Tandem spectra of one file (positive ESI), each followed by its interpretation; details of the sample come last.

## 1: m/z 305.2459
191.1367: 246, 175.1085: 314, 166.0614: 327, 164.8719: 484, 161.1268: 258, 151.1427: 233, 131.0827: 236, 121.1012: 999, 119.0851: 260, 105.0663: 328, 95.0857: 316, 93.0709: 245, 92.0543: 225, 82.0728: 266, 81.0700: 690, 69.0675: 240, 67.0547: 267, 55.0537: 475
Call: Composition C20H33O2+; not identified further. Some main peaks are unassigned, so the spectrum may be mixed.

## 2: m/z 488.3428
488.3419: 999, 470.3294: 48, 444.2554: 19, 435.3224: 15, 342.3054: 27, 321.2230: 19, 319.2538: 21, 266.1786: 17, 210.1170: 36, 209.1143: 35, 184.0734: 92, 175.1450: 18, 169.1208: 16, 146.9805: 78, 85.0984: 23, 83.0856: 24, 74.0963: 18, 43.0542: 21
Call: Small ions: 83.0856 C6H11+, 74.0963 C4H12N+, 43.0542 C3H7+.

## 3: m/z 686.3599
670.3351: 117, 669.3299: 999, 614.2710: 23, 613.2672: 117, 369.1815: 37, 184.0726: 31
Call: Candidate ion formulas, none certain: C40H52ClF3NO3+ (score 0.10, explains 90%).

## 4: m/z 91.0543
91.0548: 416 precursor, 74.9408: 57, 65.0384: 999 C5H5+ loss of C2H2, 63.0220: 205 C5H3+ loss of C2H4, 62.9623: 431, 46.9673: 56, 45.0343: 414
Call: Best ion formula, uncertain: C7H7+. May be an in-source fragment.

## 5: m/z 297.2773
163.1442: 144, 135.1160: 351 C10H15+, 123.1172: 192 C9H15+, 121.0999: 308, 109.0991: 158, 97.1023: 223, 95.0852: 587 C7H11+, 93.0698: 140 C7H9+, 85.1010: 260 C6H13+, 83.0859: 580 C6H11+, 81.0701: 334 C6H9+, 71.0854: 264 C5H11+, 69.0697: 549 C5H9+, 67.0530: 133, 57.0706: 999 C4H9+, 55.0546: 330 C4H7+, 43.0545: 362 C3H7+, 43.0182: 122 C2H3O+
Call: Tentatively the lipid FA 18:1 methyl ester (C19H36O2, [M+H]+).

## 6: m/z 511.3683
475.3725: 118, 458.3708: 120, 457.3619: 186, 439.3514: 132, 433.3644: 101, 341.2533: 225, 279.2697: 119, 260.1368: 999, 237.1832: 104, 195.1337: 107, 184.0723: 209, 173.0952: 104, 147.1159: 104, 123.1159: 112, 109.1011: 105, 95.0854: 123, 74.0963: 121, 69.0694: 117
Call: Small ions: 147.1159 C11H15+, 123.1159 C9H15+, 109.1011 C8H13+, 95.0854 C7H11+, 74.0963 C4H12N+, 69.0694 C5H9+.

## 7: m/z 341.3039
341.3026: 999 precursor, 285.2768: 150, 161.1315: 95 C12H17+, 137.1320: 139 C10H17+, 111.1172: 80 C8H15+, 109.1010: 149 C8H13+, 95.0846: 276 C7H11+, 85.1016: 461 C6H13+, 83.0848: 165 C6H11+, 71.0855: 581 C5H11+, 69.0699: 231 C5H9+, 67.0541: 134 C5H7+, 59.0492: 76 C3H7O+, 57.0701: 525 C4H9+, 57.0338: 77 C3H5O+, 46.0664: 73, 43.0546: 246 C3H7+, 41.0387: 96 C3H5+
Call: Probably MG 18:0, C21H42O4, as [M+H-H2O]+.

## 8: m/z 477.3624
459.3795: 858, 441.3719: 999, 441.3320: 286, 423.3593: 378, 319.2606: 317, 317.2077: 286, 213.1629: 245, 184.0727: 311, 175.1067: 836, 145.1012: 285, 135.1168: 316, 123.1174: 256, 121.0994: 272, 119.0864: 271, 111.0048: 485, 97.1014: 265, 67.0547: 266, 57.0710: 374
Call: Small ions: 145.1012 C11H13+, 135.1168 C10H15+, 123.1174 C9H15+, 97.1014 C7H13+, 67.0547 C5H7+.

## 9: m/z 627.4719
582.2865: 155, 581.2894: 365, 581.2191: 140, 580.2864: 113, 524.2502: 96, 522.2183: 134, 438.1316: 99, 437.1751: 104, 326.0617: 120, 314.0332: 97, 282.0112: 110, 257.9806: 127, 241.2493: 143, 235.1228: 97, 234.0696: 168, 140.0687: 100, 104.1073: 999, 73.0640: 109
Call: Small ions: 104.1073 C5H14NO+. Possible markers: 104.1073 (choline).

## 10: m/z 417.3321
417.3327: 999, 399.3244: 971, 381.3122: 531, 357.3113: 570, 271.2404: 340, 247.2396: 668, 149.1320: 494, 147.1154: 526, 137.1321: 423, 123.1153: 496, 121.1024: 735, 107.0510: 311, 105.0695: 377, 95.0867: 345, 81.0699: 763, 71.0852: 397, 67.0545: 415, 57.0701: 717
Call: Mass differences fit 2 H2O to 381.3122, C2H4O2 to 357.3113. Small ions: 149.1320 C11H17+, 137.1321 C10H17+, 105.0695 C8H9+, 81.0699 C6H9+, 71.0852 C5H11+, 67.0545 C5H7+, 57.0701 C4H9+.

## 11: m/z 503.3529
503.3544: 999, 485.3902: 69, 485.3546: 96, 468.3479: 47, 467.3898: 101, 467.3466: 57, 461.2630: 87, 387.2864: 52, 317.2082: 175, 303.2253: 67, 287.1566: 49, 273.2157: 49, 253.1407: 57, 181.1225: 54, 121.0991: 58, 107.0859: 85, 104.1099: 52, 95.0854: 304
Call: Small ions: 107.0859 C8H11+, 95.0854 C7H11+.

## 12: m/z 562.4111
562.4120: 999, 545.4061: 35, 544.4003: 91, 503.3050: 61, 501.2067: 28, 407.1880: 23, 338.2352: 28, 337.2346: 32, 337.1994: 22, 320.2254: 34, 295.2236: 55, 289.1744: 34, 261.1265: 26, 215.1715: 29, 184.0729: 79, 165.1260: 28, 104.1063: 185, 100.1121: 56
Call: Mass differences fit H2O to 544.4003. Small ions: 104.1063 C5H14NO+, 100.1121 C6H14N+. Possible markers: 104.1063 (choline).

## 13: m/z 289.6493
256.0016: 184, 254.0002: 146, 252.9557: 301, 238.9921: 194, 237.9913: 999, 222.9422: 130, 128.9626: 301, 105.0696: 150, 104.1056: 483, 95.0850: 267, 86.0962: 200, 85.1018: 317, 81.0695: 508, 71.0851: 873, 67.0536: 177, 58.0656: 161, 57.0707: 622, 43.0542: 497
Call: Small ions: 86.0962 C5H12N+, 85.1018 C6H13+, 81.0695 C6H9+, 71.0851 C5H11+, 67.0536 C5H7+, 58.0656 C3H8N+, 43.0542 C3H7+. Possible markers: 86.0962 (leucine or isoleucine immonium).

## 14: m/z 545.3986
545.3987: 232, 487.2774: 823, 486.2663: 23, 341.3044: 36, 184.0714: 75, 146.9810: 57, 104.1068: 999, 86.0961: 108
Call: Small ions: 104.1068 C5H14NO+, 86.0961 C5H12N+. Possible markers: 104.1068 (choline).

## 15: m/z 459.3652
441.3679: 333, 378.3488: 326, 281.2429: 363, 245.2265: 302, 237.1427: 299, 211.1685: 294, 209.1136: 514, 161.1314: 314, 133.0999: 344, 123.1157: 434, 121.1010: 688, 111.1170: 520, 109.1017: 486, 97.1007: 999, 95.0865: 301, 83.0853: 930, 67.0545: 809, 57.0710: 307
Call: Small ions: 121.1010 C9H13+, 111.1170 C8H15+, 109.1017 C8H13+, 97.1007 C7H13+, 83.0853 C6H11+, 67.0545 C5H7+.

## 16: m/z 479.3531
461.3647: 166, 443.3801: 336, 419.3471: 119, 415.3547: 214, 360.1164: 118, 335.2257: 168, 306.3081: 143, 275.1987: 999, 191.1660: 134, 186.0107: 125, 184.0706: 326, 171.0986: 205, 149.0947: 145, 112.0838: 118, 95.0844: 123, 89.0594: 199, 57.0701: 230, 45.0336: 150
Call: Small ions: 89.0594 C4H9O2+, 57.0701 C4H9+, 45.0336 C2H5O+. Possible markers: 89.0594 (polyethylene glycol unit).

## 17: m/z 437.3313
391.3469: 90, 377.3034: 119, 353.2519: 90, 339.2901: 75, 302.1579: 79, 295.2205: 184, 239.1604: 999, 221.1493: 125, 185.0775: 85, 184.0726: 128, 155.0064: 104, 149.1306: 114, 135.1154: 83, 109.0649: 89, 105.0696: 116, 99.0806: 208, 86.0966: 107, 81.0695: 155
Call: Small ions: 109.0649 C7H9O+, 105.0696 C8H9+, 99.0806 C6H11O+, 86.0966 C5H12N+, 81.0695 C6H9+.

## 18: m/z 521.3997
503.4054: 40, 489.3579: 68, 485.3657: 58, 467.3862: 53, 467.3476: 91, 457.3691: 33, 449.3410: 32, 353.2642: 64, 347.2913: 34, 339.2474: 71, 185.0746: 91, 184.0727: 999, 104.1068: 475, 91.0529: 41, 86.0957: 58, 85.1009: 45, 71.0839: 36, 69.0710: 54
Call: Small ions: 104.1068 C5H14NO+, 86.0957 C5H12N+. Possible markers: 104.1068 (choline).

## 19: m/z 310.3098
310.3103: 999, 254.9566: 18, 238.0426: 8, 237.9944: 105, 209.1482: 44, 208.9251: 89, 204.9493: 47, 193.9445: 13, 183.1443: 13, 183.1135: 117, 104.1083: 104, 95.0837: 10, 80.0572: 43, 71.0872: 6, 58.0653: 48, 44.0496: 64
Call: Best ion formula, uncertain: C20H40NO+. A better scan would help confirm this.

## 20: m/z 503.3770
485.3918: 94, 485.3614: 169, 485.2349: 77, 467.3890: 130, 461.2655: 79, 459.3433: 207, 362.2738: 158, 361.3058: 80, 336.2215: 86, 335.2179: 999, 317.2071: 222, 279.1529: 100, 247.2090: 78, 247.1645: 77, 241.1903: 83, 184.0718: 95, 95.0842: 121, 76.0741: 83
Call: Unknown.

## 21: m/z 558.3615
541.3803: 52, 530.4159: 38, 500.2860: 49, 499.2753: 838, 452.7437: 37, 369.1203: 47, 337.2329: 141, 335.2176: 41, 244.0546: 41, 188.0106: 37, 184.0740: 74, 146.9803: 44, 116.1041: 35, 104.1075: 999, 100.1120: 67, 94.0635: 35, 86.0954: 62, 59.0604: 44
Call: Small ions: 104.1075 C5H14NO+, 100.1120 C6H14N+. Possible markers: 104.1075 (choline).

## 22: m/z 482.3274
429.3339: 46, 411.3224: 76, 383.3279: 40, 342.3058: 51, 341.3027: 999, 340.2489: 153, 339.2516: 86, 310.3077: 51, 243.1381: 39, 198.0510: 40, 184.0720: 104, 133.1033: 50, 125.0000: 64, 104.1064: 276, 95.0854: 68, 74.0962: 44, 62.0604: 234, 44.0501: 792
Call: Small ions: 104.1064 C5H14NO+, 95.0854 C7H11+, 62.0604 C2H8NO+, 44.0501 C2H6N+. Possible markers: 104.1064 (choline).

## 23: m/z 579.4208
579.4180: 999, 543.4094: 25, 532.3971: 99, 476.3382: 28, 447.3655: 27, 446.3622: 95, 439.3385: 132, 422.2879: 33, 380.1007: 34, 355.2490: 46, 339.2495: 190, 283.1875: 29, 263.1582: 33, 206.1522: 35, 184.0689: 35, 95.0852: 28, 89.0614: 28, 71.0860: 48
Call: Small ions: 95.0852 C7H11+, 71.0860 C5H11+.

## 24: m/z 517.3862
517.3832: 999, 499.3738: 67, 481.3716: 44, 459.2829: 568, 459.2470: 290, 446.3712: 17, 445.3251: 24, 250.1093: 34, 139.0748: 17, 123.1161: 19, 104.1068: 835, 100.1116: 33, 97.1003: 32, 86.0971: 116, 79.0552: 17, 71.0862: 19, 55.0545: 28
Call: Small ions: 104.1068 C5H14NO+, 86.0971 C5H12N+. Possible markers: 104.1068 (choline).

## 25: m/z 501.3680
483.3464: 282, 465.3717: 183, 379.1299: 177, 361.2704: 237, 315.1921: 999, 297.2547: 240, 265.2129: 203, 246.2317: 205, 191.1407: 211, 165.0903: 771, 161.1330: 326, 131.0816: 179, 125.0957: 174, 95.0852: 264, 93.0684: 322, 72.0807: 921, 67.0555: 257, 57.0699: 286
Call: Small ions: 161.1330 C12H17+, 131.0816 C5H11N2O2+, 95.0852 C7H11+, 72.0807 C4H10N+, 57.0699 C4H9+.

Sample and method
Organism: Homo sapiens
Acquired on: 6545 Q-TOF LC/MS
Dataset: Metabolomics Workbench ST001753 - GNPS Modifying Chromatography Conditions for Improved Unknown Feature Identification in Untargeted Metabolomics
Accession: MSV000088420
